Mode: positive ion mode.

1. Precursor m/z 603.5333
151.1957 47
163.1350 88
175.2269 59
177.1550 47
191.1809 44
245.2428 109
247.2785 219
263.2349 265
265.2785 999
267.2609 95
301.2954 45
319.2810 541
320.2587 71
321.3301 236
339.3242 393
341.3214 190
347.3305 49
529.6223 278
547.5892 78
Best ion formula, uncertain: C39H71O4+. RT = 1701 s

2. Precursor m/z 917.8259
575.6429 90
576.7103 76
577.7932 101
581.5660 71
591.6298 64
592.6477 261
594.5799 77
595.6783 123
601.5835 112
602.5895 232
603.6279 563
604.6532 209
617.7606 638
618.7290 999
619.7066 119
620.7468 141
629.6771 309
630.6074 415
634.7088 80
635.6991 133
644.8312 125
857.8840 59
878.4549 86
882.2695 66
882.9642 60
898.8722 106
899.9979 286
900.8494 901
Best ion formula, uncertain: C57H109N2O6+. This ion alone may not settle the call. RT = 1701 s

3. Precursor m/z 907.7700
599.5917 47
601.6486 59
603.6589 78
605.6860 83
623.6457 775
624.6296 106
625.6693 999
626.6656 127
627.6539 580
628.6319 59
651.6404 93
Composition C57H104NaO6+; not identified further. A better scan would help confirm this. RT = 1703 s

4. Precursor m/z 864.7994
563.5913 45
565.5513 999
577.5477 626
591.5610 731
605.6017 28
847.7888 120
Composition C54H106NO6+; not identified further. A better scan would help confirm this. RT = 1705 s

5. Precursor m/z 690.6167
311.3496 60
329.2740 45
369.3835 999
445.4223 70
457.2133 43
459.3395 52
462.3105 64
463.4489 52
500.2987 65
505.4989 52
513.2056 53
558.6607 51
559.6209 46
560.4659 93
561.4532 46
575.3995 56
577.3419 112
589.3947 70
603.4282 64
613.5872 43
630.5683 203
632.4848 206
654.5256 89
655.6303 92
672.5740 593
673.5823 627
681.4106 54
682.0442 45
Best ion formula, uncertain: C47H80NO2+. RT = 1706 s

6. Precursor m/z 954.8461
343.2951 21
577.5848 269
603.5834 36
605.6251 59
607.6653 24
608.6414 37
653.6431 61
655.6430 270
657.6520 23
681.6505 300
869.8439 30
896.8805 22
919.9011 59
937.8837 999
Composition C61H112NO6+; not identified further. A better scan would help confirm this. Much of the strong signal is not assigned to this ion. RT = 1707 s

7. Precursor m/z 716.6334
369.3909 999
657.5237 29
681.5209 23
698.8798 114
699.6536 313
Best ion formula, uncertain: C49H82NO2+. A better scan would help confirm this. Much of the strong signal is not assigned to this ion. RT = 1709 s

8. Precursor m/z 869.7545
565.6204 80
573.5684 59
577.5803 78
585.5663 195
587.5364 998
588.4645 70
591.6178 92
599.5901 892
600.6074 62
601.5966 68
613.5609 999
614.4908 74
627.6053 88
Composition C54H102NaO6+; not identified further. A better scan would help confirm this. RT = 1711 s

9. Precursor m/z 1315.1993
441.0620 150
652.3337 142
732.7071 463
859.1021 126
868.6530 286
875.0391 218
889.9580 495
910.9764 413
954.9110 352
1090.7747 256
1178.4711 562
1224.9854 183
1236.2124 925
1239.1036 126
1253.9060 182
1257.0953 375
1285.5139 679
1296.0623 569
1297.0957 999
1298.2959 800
Best ion formula, uncertain: C90H156NO4+. This ion alone may not settle the call. RT = 1717 s

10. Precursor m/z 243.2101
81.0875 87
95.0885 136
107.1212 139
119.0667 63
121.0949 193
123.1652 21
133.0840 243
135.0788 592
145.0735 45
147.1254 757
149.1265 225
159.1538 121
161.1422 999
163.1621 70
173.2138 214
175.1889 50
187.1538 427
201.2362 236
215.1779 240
Composition C18H27+; not identified further. A better scan would help confirm this. Much of the strong signal is not assigned to this ion. RT = 1717 s

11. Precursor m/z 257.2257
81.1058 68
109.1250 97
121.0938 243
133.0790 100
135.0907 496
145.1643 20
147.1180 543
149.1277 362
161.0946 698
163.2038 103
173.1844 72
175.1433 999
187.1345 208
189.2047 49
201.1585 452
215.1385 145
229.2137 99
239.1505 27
Composition C19H29+; not identified further. A better scan would help confirm this. Much of the strong signal is not assigned to this ion. RT = 1717 s

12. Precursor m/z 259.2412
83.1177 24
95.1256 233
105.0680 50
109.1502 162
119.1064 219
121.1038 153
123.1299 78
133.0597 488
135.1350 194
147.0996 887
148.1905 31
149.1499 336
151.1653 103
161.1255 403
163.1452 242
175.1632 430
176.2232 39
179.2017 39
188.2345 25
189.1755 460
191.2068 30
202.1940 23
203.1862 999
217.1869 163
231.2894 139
Composition C19H31+; not identified further. A better scan would help confirm this. Much of the strong signal is not assigned to this ion. RT = 1719 s

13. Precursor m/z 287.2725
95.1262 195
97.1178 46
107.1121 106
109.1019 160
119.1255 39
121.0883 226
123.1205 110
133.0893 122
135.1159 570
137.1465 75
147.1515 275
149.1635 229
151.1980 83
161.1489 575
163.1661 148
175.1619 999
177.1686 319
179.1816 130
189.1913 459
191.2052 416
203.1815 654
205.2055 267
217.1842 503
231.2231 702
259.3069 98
Composition C21H35+; not identified further. A better scan would help confirm this. Much of the strong signal is not assigned to this ion. RT = 1719 s

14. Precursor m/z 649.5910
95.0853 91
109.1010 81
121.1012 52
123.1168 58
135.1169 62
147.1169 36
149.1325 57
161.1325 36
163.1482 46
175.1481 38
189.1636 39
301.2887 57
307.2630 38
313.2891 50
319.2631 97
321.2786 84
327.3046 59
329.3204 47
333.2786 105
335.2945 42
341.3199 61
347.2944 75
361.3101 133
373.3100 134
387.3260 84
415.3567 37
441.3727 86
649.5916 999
A weak lead: CE 18:2, C45H76O2, [M+H]+. Estimated probability 0.51. RT = 1720 s.
Peaks:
- 95.0853 C7H11+
- 109.1010 C8H13+
- 121.1012 C9H13+
- 123.1168 C9H15+
- 135.1169 C10H15+
- 147.1169 C11H15+
- 149.1325 C11H17+
- 161.1325 C12H17+
- 163.1482 C12H19+
- 175.1481 C13H19+
- 189.1636 C14H21+
- 301.2887 C22H37+
- 307.2630 C20H35O2+
- 313.2891 C23H37+
- 319.2631 C21H35O2+
- 321.2786 C21H37O2+
- 327.3046 C24H39+
- 329.3204 C24H41+
- 333.2786 C22H37O2+
- 335.2945 C22H39O2+
- 341.3199 C25H41+
- 347.2944 C23H39O2+
- 361.3101 C24H41O2+
- 373.3100 C25H41O2+
- 387.3260 C26H43O2+
- 415.3567 C28H47O2+
- 441.3727 C30H49O2+
- 649.5916 precursor

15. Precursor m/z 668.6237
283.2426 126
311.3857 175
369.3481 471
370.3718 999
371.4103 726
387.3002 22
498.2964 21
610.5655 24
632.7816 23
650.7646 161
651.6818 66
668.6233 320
Best ion formula, uncertain: C45H80NO2+. What was isolated is the M+2 isotope of that ion. RT = 1722 s

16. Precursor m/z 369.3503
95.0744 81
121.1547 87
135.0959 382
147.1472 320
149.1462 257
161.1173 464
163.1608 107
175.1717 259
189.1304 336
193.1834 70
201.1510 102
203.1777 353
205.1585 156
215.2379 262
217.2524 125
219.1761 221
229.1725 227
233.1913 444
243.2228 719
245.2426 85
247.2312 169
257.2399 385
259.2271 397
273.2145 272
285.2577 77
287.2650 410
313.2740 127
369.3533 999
Best ion formula, uncertain: C27H45+. A better scan would help confirm this. Much of the strong signal is not assigned to this ion. RT = 1723 s

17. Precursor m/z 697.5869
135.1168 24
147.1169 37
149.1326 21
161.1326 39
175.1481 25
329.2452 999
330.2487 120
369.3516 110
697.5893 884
Ion C47H78NaO2+, likely [M+Na]+ of C47H78O2; structure open. Estimated probability 0.95. RT = 1723 s.
Peaks:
- 329.2452 C20H34NaO2+
- 369.3516 C27H45+
- 697.5893 precursor

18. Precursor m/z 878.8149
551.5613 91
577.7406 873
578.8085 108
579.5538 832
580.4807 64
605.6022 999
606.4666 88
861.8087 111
Best ion formula, uncertain: C55H108NO6+. RT = 1726 s

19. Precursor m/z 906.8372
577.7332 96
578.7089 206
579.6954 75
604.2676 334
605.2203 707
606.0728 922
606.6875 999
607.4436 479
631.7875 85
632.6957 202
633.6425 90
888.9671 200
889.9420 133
Best ion formula, uncertain: C57H110NO6+. What was isolated is the M+2 isotope of that ion. RT = 1726 s

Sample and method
Sample origin: Homo sapiens
MS platform: LTQ Velos ETD
Material: blood plasma
Method: LC-MS/MS lipidomics positive mode
Clinical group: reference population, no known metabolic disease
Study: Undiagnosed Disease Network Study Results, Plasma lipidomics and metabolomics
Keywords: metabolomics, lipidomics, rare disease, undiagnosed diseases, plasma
